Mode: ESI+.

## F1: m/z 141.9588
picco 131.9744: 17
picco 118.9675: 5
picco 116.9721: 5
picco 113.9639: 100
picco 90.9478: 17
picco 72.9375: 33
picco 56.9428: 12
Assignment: Likely inorganic or metal-containing ion. Estimated probability 0.80. Retention time: 5.6 min.

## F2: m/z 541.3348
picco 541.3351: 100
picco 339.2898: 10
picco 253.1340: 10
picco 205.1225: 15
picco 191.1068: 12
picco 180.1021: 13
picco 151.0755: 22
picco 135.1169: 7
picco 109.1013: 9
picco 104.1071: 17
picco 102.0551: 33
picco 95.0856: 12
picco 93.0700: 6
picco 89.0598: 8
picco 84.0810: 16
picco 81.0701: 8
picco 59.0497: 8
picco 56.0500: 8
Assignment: Tentative composition C25H51NO9P+. What was isolated is the M+1 isotope of that ion. Estimated probability 0.50. Retention time: 5.6 min.

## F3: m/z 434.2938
picco 358.2417: 42 <C19H36NO3S+ loss of C3H8O2>
picco 326.2694: 28 <C19H36NO3+ loss of C3H8O2S>
picco 313.2742: 11 <C19H37O3+ loss of C3H7NO2S>
picco 256.2643: 9 <C16H34NO+ loss of C6H10O4S>
picco 196.0641: 75 <C6H14NO4S+>
picco 179.0375: 100 <C6H11O4S+>
picco 178.0533: 12 <C6H12NO3S+>
picco 161.0272: 11 <C6H9O3S+>
picco 160.0430: 23 <C6H10NO2S+>
picco 133.0320: 14 <C5H9O2S+>
picco 132.0480: 16 <C5H10NOS+>
picco 122.0272: 40 <C3H8NO2S+>
picco 120.0116: 46 <C3H6NO2S+>
picco 109.1015: 9 <C8H13+>
picco 107.0163: 9 <C3H7O2S+>
picco 95.0857: 12 <C7H11+>
picco 89.0057: 20 <C3H5OS+>
picco 81.0702: 11 <C6H9+>
Assignment: [M+H]+ of C22H43NO5S; a weak lead is CCCCCCCCCCCCCCCC(=O)NC(CSCC(O)CO)C(=O)O or something close to it. Estimated probability 0.51. Retention time: 5.6 min.
Ranked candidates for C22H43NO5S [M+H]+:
- CCCCCCCCCCCCCCCC(=O)NC(CSCC(O)CO)C(=O)O: 51%
- CCCCCCCCCCCCCCCC(=O)NC(CSC(CO)CO)C(=O)O: 9%
- not listed: 40%

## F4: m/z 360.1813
picco 164.0789: 11
picco 163.0756: 100 <C10H11O2+ loss of C10H15NO3>
picco 105.0337: 34 <C7H5O+>
Assignment: [M+NH4]+ of C20H22O5; best candidate, uncertain: Di(propylene glycol) dibenzoate, CC(COCC(C)OC(=O)c1ccccc1)OC(=O)c1ccccc1. Class: Benzene and substituted derivatives. Estimated probability 0.62. Retention time: 5.6 min.
Ranked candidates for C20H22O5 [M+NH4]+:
- Di(propylene glycol) dibenzoate, CC(COCC(C)OC(=O)c1ccccc1)OC(=O)c1ccccc1: 62%
- 2-(2-benzoyloxypropoxy)propyl benzoate, CC(COC(=O)c1ccccc1)OCC(C)OC(=O)c1ccccc1: 14%
- 2-(1-benzoyloxypropan-2-yloxy)propyl benzoate, CC(COC(=O)c1ccccc1)OC(C)COC(=O)c1ccccc1: 6%
- 3-(3-benzoyloxypropoxy)propyl benzoate, O=C(OCCCOCCCOC(=O)c1ccccc1)c1ccccc1: 4%
- not listed: 14%

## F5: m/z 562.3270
picco 105.1105: 4
picco 104.1071: 100 <C5H14NO+>
picco 86.0966: 16 <C5H12N+>
picco 75.0267: 11
Assignment: Likely the lipid LPC 18:0 (C26H54NO7P, [M+K]+). Estimated probability 0.75. Retention time: 5.6 min.

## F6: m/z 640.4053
picco 430.3405: 4
picco 429.3371: 15 <C28H45O3+>
picco 291.0867: 13 <C15H15O6+>
picco 247.0967: 11 <C14H15O4+>
picco 217.0863: 12 <C13H13O3+>
picco 205.1226: 16 <C13H17O2+>
picco 192.1101: 8
picco 191.1069: 50 <C12H15O2+>
picco 177.0914: 8 <C11H13O2+>
picco 175.1121: 4 <C12H15O+>
picco 175.0757: 28 <C11H11O2+>
picco 152.0789: 8
picco 151.0757: 100 <C9H11O2+>
picco 141.0184: 7 <C6H5O4+>
picco 95.0858: 5 <C7H11+>
picco 89.0599: 8
picco 59.0497: 5 <C3H7O+>
Assignment: Tentative composition C34H58NO10+. Estimated probability 0.66. Retention time: 5.6 min.
Ranked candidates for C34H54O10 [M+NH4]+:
- Cc1c(OC2OC(C(=O)O)C(O)C(O)C2O)cc2c(c1C)OC(C)(CCCC(C)CCCC(C)CCCC(C)C(=O)O)CC2 (in silico): 7%
- Cc1c(O)cc2c(c1C)OC(C)(CCCC(C)CCCC(C)CCCC(C)C(=O)OC1OC(C(=O)O)C(O)C(O)C1O)CC2 (in silico): 3%
- not listed: 90%

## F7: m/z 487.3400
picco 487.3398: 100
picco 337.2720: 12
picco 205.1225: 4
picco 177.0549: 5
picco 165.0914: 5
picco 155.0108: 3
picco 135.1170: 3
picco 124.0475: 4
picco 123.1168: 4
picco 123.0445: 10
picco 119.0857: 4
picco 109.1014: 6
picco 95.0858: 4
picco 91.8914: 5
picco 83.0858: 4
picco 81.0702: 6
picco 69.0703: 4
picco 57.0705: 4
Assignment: By mass alone: 165.0914 C10H13O2+, 135.1170 C10H15+, 123.1168 C9H15+, 123.0445 C7H7O2+, 119.0857 C9H11+, 109.1014 C8H13+, 95.0858 C7H11+, 83.0858 C6H11+, 81.0702 C6H9+, 69.0703 C5H9+, 57.0705 C4H9+. Retention time: 5.6 min.

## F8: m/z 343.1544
picco 283.2635: 5
picco 164.0789: 12
picco 163.0756: 100 <C10H11O2+ loss of C10H12O3>
picco 106.0371: 4
picco 105.0337: 67 <C7H5O+>
picco 76.0397: 5
Assignment: [M+H]+ of C20H22O5; best candidate, uncertain: Di(propylene glycol) dibenzoate, CC(COCC(C)OC(=O)c1ccccc1)OC(=O)c1ccccc1. Class: Benzene and substituted derivatives. Estimated probability 0.59. Retention time: 5.6 min.
Ranked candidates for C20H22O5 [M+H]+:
- Di(propylene glycol) dibenzoate, CC(COCC(C)OC(=O)c1ccccc1)OC(=O)c1ccccc1: 59%
- 2-(2-benzoyloxypropoxy)propyl benzoate, CC(COC(=O)c1ccccc1)OCC(C)OC(=O)c1ccccc1: 11%
- 3-(3-benzoyloxypropoxy)propyl benzoate, O=C(OCCCOCCCOC(=O)c1ccccc1)c1ccccc1: 10%
- 2-(1-benzoyloxypropan-2-yloxy)propyl benzoate, CC(COC(=O)c1ccccc1)OC(C)COC(=O)c1ccccc1: 9%
- not listed: 11%

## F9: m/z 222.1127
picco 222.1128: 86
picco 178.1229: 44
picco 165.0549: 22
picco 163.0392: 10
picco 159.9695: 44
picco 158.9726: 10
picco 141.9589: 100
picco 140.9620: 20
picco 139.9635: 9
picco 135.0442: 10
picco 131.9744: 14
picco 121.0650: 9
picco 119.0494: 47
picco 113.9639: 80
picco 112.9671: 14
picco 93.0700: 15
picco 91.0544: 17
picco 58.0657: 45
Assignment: Tentative composition C12H16NO3+. Retention time: 5.6 min.

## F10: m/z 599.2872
picco 541.7068: 6
picco 467.5089: 5
picco 379.1170: 5
picco 332.8787: 5
picco 314.1599: 10
picco 313.1551: 100 <C18H21N2O3+>
picco 169.9999: 5
picco 133.0862: 16
picco 121.1014: 8 <C9H13+>
picco 105.0701: 7 <C8H9+>
picco 101.0597: 6 <C5H9O2+>
picco 95.0856: 7 <C7H11+>
picco 89.0599: 40
picco 87.0442: 7 <C4H7O2+>
picco 81.0702: 7 <C6H9+>
picco 73.0288: 13 <C3H5O2+>
picco 67.0546: 5 <C5H7+>
picco 59.0497: 16 <C3H7O+>
Assignment: Tentative composition C34H39N4O6+. Estimated probability 0.79. Retention time: 5.6 min.
Ranked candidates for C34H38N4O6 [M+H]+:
- C=CC1=C(C)C(=O)NC1=Cc1[nH]c(C(C)c2[nH]c(C=C3NC(=O)C(C)=C3C=C)c(C)c2CCC(=O)O)c(CCC(=O)O)c1C: 10%
- C=CC1=C(C)C(=O)NC1=CC1=NC(C(C)c2[nH]c(C=C3NC(=O)C(C)=C3C=C)c(C)c2CCC(=O)O)C(CCC(=O)O)=C1C: 5%
- C=CC1=C(C)C(=Cc2[nH]c(Cc3[nH]c(C=C4NC(=O)C(C)=C4C=C)c(C)c3CCC(=O)O)c(CCC(=O)OC)c2C)NC1=O: 4%
- C=CC1=C(C)C(=Cc2[nH]c(Cc3[nH]c(C=C4NC(=O)C(C)=C4C=C)c(C)c3CCC(=O)OC)c(CCC(=O)O)c2C)NC1=O: 3%
- not listed: 78%

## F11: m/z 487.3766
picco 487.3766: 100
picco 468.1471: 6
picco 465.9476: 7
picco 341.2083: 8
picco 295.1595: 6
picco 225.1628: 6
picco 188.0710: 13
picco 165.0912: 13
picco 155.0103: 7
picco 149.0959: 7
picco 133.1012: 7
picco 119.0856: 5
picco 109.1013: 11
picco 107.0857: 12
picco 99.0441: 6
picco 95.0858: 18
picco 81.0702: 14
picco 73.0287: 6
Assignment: By mass alone: 149.0959 C10H13O+, 133.1012 C10H13+, 119.0856 C9H11+, 109.1013 C8H13+, 107.0857 C8H11+, 99.0441 C5H7O2+, 95.0858 C7H11+, 81.0702 C6H9+, 73.0287 C3H5O2+. Retention time: 5.6 min.

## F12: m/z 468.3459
picco 425.3027: 13 <C21H46O6P+ loss of C2H5N>
picco 327.3264: 7 <C21H43O2+ loss of C2H8NO4P>
picco 313.3295: 8
picco 295.3194: 22
picco 229.0474: 6
picco 173.0213: 12 <C3H10O6P+>
picco 155.0106: 51 <C3H8O5P+>
picco 142.0267: 9 <C2H9NO4P+>
picco 98.9843: 36 <H4O4P+>
picco 97.1014: 8 <C7H13+>
picco 89.0600: 7
picco 85.1014: 14 <C6H13+>
picco 75.0444: 44 <C3H7O2+>
picco 71.0859: 20 <C5H11+>
picco 69.0703: 6 <C5H9+>
picco 62.0606: 100 <C2H8NO+>
picco 57.0704: 23 <C4H9+>
picco 57.0341: 14 <C3H5O+>
Assignment: A weak lead: LPE O-18:0, C23H50NO6P, [M+H]+. Estimated probability 0.70. Retention time: 5.7 min.

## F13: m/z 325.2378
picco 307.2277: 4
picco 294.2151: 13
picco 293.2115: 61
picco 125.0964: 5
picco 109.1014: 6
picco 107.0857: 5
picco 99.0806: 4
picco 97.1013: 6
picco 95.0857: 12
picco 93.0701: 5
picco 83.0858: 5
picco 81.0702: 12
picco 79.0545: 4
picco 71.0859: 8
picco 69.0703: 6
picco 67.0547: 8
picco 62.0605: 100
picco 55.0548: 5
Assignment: Ion formula C19H33O4+; adduct and structure open. This scan alone may not settle the call. Some main peaks are unassigned, so the spectrum may be mixed. Retention time: 5.7 min.

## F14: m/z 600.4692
picco 415.2538: 6 <C18H39O10+ loss of C12H27N>
picco 314.1584: 9
picco 313.1554: 11
picco 184.0735: 5
picco 177.1124: 11 <C8H17O4+>
picco 133.0862: 56 <C6H13O3+>
picco 104.1071: 4
picco 89.0599: 100 <C4H9O2+>
picco 87.0443: 6 <C4H7O2+>
Assignment: [M+NH4]+ of C30H62O10; probably Polidocanol, CCCCCCCCCCCCOCCOCCOCCOCCOCCOCCOCCOCCOCCO or a near isomer. Class: Organooxygen compounds. Estimated probability 0.85. Retention time: 5.7 min.
Ranked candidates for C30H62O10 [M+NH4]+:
- Polidocanol, CCCCCCCCCCCCOCCOCCOCCOCCOCCOCCOCCOCCOCCO: 85%
- not listed: 15%

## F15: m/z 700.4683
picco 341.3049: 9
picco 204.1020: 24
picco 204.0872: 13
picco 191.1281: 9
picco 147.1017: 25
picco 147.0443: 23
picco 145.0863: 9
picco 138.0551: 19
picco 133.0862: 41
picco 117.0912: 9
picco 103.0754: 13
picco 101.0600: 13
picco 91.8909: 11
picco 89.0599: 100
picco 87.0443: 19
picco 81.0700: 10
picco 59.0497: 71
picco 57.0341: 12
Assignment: By mass alone: 147.1017 C7H15O3+, 145.0863 C7H13O3+, 138.0551 C7H8NO2+, 133.0862 C6H13O3+, 117.0912 C6H13O2+, 103.0754 C5H11O2+, 101.0600 C5H9O2+, 89.0599 C4H9O2+, 87.0443 C4H7O2+, 81.0700 C6H9+, 59.0497 C3H7O+, 57.0341 C3H5O+. Often a marker: 133.0862 (polyethylene glycol unit), 89.0599 (polyethylene glycol unit); isomers are possible. Formula candidates: C34H72NO9P2+ (96% of fragment height). Retention time: 5.7 min.

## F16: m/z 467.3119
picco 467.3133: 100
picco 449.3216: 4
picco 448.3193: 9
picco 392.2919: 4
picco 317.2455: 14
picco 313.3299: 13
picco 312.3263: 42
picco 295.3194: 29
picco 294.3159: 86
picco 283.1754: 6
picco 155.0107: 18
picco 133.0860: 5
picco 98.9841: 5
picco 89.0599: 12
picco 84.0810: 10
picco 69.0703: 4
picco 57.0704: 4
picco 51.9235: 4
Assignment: By mass alone: 133.0860 C6H13O3+, 89.0599 C4H9O2+, 84.0810 C5H10N+, 57.0704 C4H9+. Retention time: 5.7 min.

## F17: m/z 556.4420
picco 371.2282: 13 <C16H35O9+ loss of C12H27N>
picco 177.1124: 14 <C8H17O4+>
picco 133.0862: 61 <C6H13O3+>
picco 89.0599: 100 <C4H9O2+>
picco 87.0442: 4 <C4H7O2+>
Assignment: [M+NH4]+ of C28H58O9; probably Octaethylene glycol monododecyl ether, CCCCCCCCCCCCOCCOCCOCCOCCOCCOCCOCCOCCO or a near isomer. Class: Organooxygen compounds. Estimated probability 0.74. Retention time: 5.7 min.
Ranked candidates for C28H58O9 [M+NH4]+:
- Octaethylene glycol monododecyl ether, CCCCCCCCCCCCOCCOCCOCCOCCOCCOCCOCCOCCO: 74%
- not listed: 26%

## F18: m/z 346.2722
picco 346.2722: 100 <C20H37NNaO2+ (precursor)>
picco 296.2301: 6
picco 282.2800: 5 <C18H36NO+ loss of C2HNaO>
picco 279.2321: 5 <C18H31O2+ loss of C2H6NNa>
picco 278.2202: 11
picco 149.0600: 6
picco 123.1171: 4 <C9H15+>
picco 121.1013: 6 <C9H13+>
picco 119.0857: 9 <C9H11+>
picco 111.0442: 5 <C6H7O2+>
picco 109.1014: 5 <C8H13+>
picco 107.0857: 4 <C8H11+>
picco 101.0599: 5 <C5H9O2+>
picco 95.0857: 9 <C7H11+>
picco 83.0858: 4 <C6H11+>
picco 81.0701: 10 <C6H9+>
picco 67.0547: 6 <C5H7+>
picco 62.0606: 4 <C2H8NO+>
Assignment: Tentative composition C20H37NNaO2+. This ion alone may not settle the call. Estimated probability 0.81. Retention time: 5.8 min.

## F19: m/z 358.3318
picco 267.2684: 5 <C18H35O+ loss of C3H9NO2>
picco 163.0756: 100
picco 123.1170: 7 <C9H15+>
picco 111.1170: 9 <C8H15+>
picco 109.1014: 18 <C8H13+>
picco 105.0337: 37
picco 97.1014: 20 <C7H13+>
picco 95.0857: 26 <C7H11+>
picco 83.0858: 14 <C6H11+>
picco 81.0702: 21 <C6H9+>
picco 75.0444: 16 <C3H7O2+>
picco 71.0859: 4 <C5H11+>
picco 69.0703: 10 <C5H9+>
picco 67.0547: 10 <C5H7+>
picco 57.0705: 5 <C4H9+>
picco 57.0341: 15 <C3H5O+>
picco 55.0548: 4 <C4H7+>
Assignment: Ion formula C21H44NO3+; adduct and structure open. Estimated probability 0.98. Retention time: 5.8 min.

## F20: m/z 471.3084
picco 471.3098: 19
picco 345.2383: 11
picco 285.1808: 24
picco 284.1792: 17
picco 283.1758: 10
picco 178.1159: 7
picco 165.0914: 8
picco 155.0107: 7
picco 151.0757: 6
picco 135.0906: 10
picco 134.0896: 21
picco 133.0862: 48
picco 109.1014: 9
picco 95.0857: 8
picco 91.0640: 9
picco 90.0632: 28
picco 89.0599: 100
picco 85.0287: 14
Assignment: By mass alone: 165.0914 C10H13O2+, 151.0757 C9H11O2+, 133.0862 C6H13O3+, 109.1014 C8H13+, 95.0857 C7H11+, 89.0599 C4H9O2+, 85.0287 C4H5O2+. Often a marker: 133.0862 (polyethylene glycol unit), 89.0599 (polyethylene glycol unit); isomers are possible. Formula candidates: C22H48O8P+ (59% of fragment height). Retention time: 5.8 min.

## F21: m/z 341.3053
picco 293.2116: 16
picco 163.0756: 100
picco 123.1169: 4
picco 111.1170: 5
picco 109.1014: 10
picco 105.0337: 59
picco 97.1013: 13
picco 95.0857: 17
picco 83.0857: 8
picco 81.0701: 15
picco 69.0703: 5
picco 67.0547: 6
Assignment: Ion formula C21H41O3+; adduct and structure open. Retention time: 5.8 min.

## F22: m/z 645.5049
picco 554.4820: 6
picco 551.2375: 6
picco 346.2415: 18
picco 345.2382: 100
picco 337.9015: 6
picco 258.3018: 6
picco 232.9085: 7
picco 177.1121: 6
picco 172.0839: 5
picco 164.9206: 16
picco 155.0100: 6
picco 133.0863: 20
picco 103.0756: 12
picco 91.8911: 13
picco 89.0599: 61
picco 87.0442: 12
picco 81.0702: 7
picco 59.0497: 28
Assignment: By mass alone: 133.0863 C6H13O3+, 103.0756 C5H11O2+, 89.0599 C4H9O2+, 87.0442 C4H7O2+, 81.0702 C6H9+, 59.0497 C3H7O+. Often a marker: 133.0863 (polyethylene glycol unit), 89.0599 (polyethylene glycol unit); isomers are possible. Formula candidates: C35H69N2O8+ (60% of fragment height). Retention time: 5.8 min.

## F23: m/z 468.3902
picco 284.1790: 6
picco 283.1755: 45 <C12H27O7+ loss of C12H27N>
picco 177.1124: 14
picco 133.0862: 58
picco 90.0632: 4
picco 89.0599: 100
Assignment: Ion C24H54NO7+, likely [M+NH4]+ of C24H50O7; structure open. Estimated probability 0.84. Retention time: 5.8 min.
Ranked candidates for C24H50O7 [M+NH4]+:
- Hexaethylene glycol monododecyl ether, CCCCCCCCCCCCOCCOCCOCCOCCOCCOCCO: 38%
- CCCCCCCCCCC(C)OCCOCCOCCOCCOCCOCCO (in silico): 5%
- not listed: 57%

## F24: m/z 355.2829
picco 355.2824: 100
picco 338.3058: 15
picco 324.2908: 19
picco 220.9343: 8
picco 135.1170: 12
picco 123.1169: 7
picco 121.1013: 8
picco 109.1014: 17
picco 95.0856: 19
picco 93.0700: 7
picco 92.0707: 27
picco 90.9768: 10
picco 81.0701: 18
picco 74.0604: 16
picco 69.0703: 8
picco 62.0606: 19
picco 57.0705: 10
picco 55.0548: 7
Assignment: Ion formula C19H40NaO4+; adduct and structure open. This ion alone may not settle the call. Retention time: 5.8 min.

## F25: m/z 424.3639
picco 240.1526: 7
picco 239.1492: 65 <C10H23O6+ loss of C12H27N>
picco 195.1229: 4 <C8H19O5+>
picco 177.1123: 8
picco 151.0967: 5 <C6H15O4+>
picco 134.0894: 4
picco 133.0861: 64
picco 90.0632: 5
picco 89.0598: 100
Assignment: [M+NH4]+ of C22H46O6; probably Laureth-5, CCCCCCCCCCCCOCCOCCOCCOCCOCCO or a near isomer. Class: Organooxygen compounds. Estimated probability 0.78. Retention time: 5.8 min.
Ranked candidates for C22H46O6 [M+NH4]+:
- Laureth-5, CCCCCCCCCCCCOCCOCCOCCOCCOCCO: 49%
- CCCCCCCCCCC(C)OCCOCCOCCOCCOCCO: 17%
- CCCCCCCCCC(CC)OCCOCCOCCOCCOCCO: 9%
- CCCCCCCC(CCCC)OCCOCCOCCOCCOCCO: 4%
- not listed: 21%

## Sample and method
Organism or sample type: Mus musculus
MS platform: Q Exactive
Material: feces
Method: C18 positive mode DDA Q Exactive
Dataset: Maternal Infant Mouse Antibiotics
